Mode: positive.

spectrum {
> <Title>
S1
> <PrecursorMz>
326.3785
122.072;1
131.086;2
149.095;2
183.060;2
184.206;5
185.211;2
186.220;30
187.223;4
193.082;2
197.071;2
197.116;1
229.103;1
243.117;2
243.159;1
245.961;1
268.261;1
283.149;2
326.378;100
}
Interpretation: Best ion formula, uncertain: C22H48N+. It comes off at 729 s.

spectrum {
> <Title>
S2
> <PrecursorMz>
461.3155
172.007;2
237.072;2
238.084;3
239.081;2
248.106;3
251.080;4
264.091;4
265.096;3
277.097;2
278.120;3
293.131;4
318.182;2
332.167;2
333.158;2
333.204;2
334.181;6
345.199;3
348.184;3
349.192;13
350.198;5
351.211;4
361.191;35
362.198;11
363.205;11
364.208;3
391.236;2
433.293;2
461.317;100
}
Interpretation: Ion C30H41N2O2+, likely [M+H]+ of C30H40N2O2; structure open. Confidence 0.82. It comes off at 646 s.
Annotated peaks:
239.081 = C14H11N2O2+
264.091 = C16H12N2O2+•
277.097 = C17H13N2O2+ (C13H28 lost)
334.181 = C22H24NO2+ (C8H17N lost)
349.192 = C22H25N2O2+ (C8H16 lost)
351.211 = C27H27+ (C3H14N2O2 lost)
361.191 = C23H25N2O2+ (C7H16 lost)
461.317 = C30H41N2O2+ (precursor)

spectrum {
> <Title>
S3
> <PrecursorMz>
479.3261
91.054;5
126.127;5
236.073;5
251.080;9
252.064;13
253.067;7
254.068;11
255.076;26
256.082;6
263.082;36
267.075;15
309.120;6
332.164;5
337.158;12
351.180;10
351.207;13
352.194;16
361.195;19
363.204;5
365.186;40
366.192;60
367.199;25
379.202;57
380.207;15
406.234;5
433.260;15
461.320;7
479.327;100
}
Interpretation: Best ion formula, uncertain: C30H43N2O3+. Another ion of the same compound would help confirm this. It comes off at 632 s.

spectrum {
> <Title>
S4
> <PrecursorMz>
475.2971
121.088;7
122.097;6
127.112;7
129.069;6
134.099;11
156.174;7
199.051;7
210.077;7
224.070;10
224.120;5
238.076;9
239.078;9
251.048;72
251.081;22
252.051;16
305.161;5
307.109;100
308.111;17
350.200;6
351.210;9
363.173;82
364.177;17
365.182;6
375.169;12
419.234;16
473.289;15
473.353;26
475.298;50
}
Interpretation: Ion C28H44O4P+, likely [M+H]+ of C28H43O4P; structure open. Confidence 0.77. It comes off at 626 s.
Possible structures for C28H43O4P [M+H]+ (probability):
bis(2,4-ditert-butylphenyl) hydrogen phosphate, CC(C)(C)c1ccc(OP(=O)(O)Oc2ccc(C(C)(C)C)cc2C(C)(C)C)c(C(C)(C)C)c1, p=0.32
none of these, p=0.68
Annotated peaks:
127.112 = C8H15O+
251.048 = C12H12O4P+
307.109 = C16H20O4P+ (C12H24 lost)
351.210 = C20H32O3P+ (C8H12O lost)
363.173 = C20H28O4P+ (C8H16 lost)
419.234 = C24H36O4P+ (C4H8 lost)
475.298 = C28H44O4P+ (precursor)

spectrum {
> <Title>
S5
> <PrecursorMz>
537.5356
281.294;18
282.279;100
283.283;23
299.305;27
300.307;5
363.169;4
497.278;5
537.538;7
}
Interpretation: Tentatively N-[2-(hexadecanoylamino)ethyl]hexadecanamide, CCCCCCCCCCCCCCCC(=O)NCCNC(=O)CCCCCCCCCCCCCCC or a related isomer (C34H68N2O2, [M+H]+). This scan alone may not settle the call. Confidence 0.66. It comes off at 636 s.
Possible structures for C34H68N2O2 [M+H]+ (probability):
N-[2-(hexadecanoylamino)ethyl]hexadecanamide, CCCCCCCCCCCCCCCC(=O)NCCNC(=O)CCCCCCCCCCCCCCC, p=0.66
none of these, p=0.34
Annotated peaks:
282.279 = C18H36NO+
537.538 = C34H69N2O2+ (precursor)

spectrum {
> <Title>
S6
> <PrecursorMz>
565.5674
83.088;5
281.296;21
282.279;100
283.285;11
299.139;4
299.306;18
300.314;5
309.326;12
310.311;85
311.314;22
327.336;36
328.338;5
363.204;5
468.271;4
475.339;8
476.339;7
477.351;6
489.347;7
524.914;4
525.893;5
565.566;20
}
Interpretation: Ion C36H73N2O2+, likely [M+H]+ of C36H72N2O2; structure open. It comes off at 639 s.

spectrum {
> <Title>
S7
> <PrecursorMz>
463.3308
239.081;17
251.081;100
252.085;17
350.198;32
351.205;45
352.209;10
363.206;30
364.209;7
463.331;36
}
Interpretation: Best ion formula, uncertain: C30H43N2O2+. This scan alone may not settle the call. It comes off at 654 s.

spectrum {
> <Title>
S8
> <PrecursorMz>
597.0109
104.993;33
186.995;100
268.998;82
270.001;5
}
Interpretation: Probably not a sample metabolite as such: salt cluster ion, C14H21O14Na8+. Confidence 0.85. It comes off at 763 s.

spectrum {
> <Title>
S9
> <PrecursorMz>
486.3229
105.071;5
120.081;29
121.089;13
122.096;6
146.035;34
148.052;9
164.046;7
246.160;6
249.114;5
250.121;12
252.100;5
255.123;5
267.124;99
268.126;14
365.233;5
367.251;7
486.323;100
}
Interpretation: Small ions: 122.096 C8H12N+, 120.081 C8H10N+, 105.071 C8H9+. It comes off at 625 s.

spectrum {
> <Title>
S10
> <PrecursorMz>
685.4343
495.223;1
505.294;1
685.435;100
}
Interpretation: The ion is C42H63NaO4P+. Another ion of the same compound would help confirm this. It comes off at 727 s.

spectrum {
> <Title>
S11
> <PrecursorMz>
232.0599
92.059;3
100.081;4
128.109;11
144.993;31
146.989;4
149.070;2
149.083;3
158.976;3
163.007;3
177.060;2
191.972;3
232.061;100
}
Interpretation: Likely 3[N-Morpholino]propane sulfonic acid, O=S(=O)(O)CCCN1CCOCC1 (C7H15NO4S, [M+Na]+). This scan alone may not settle the call. Confidence 0.83. It comes off at 754 s.
Possible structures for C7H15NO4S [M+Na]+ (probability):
3[N-Morpholino]propane sulfonic acid, O=S(=O)(O)CCCN1CCOCC1, p=0.83
none of these, p=0.17
Annotated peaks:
144.993 = C3H6NaO3S+ (C4H9NO lost)
163.007 = C5H7O4S+ (C2H8NNa lost)
232.061 = C7H15NNaO4S+ (precursor)

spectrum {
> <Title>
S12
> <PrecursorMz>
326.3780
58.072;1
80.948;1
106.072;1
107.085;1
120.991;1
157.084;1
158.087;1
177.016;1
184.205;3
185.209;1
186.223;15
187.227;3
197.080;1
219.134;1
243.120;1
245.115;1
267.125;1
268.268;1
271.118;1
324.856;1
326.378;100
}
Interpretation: Likely Didecyl-dimethylammonium, CCCCCCCCCC[N+](C)(C)CCCCCCCCCC or a close isomer (C22H48N, [M]+). Confidence 0.82. It comes off at 752 s.
Possible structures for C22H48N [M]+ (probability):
Didecyl-dimethylammonium, CCCCCCCCCC[N+](C)(C)CCCCCCCCCC, p=0.34
none of these, p=0.66
Annotated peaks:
186.223 = C12H28N+ (C10H20 lost)
326.378 = C22H48N+ (precursor)

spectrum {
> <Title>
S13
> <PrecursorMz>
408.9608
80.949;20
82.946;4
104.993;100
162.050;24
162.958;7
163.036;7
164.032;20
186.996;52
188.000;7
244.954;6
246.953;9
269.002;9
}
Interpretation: Probably not a sample metabolite as such: salt cluster ion, C8H12O8ClNa6+. Confidence 0.94. It comes off at 768 s.

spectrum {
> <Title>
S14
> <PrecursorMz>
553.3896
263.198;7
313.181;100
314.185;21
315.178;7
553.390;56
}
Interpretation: Ion C30H58NaO5S+, likely [M+Na]+ of C30H58O5S; structure open. Confidence 0.71. It comes off at 643 s.
Possible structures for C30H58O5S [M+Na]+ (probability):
Didodecyl 3,3'-sulphinylbispropionate, CCCCCCCCCCCCOC(=O)CC[S+]([O-])CCC(=O)OCCCCCCCCCCCC, p=0.37
none of these, p=0.63
Annotated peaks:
263.198 = C15H28NaO2+
313.181 = C15H30NaO3S+
553.390 = C30H58NaO5S+ (precursor)

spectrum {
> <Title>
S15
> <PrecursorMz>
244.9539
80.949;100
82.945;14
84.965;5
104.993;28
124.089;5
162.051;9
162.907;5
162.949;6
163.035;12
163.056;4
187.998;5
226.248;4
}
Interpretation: Reads as inorganic or metal-containing ion. Confidence 0.80. It comes off at 758 s.

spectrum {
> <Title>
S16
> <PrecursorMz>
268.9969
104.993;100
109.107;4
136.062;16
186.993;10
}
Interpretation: Probably not a sample metabolite as such: salt cluster ion, C6H9O6Na4+. Confidence 0.97. It comes off at 757 s.

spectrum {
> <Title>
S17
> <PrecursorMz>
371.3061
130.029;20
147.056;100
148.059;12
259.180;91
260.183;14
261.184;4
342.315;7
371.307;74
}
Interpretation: Tentative formulas, best first: C24H39N2O+ 0.56. If right, neutral C24H38N2O, [M+H]+. Under C24H39N2O+: fragments: 259.180 C16H23N2O+, 147.056 C8H7N2O+. It comes off at 625 s.

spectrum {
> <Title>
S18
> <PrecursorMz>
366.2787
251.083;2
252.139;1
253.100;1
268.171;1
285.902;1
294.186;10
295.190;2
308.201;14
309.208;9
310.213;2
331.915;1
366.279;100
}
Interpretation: Best ion formula, uncertain: C25H36NO+. This scan alone may not settle the call. Confidence 0.74. It comes off at 622 s.
Annotated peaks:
252.139 = C17H18NO+ (C8H18 lost)
268.171 = C18H22NO+ (C7H14 lost)
294.186 = C20H24NO+ (C5H12 lost)
308.201 = C21H26NO+ (C4H10 lost)
366.279 = C25H36NO+ (precursor)

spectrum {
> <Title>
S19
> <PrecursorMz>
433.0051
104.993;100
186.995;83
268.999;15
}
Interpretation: Probably not a sample metabolite as such: salt cluster ion, C10H15O10Na6+. Confidence 0.87. It comes off at 763 s.

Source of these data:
Acquired on: impact
Run details: time: 72 h; run type: medium control; setting: static 24-well plate, 37 C; medium: Romling artificial sputum medium
Title: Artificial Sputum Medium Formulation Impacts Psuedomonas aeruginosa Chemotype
Tags: artificial sputum medium, ASM, Biofilm
